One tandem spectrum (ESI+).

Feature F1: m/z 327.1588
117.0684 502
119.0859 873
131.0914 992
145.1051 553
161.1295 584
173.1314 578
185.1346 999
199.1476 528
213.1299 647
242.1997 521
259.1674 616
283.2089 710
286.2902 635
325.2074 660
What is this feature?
Best ion formula, uncertain: C20H23O4+. Observed at 7.0 min.

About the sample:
Species: Cyanobacteria
Mass spectrometer: maXis
Preparation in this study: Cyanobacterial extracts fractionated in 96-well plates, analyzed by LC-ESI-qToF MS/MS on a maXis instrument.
This injection: method: LC-ESI-qToF MS/MS, maXis
Dataset: Cyanobacteria
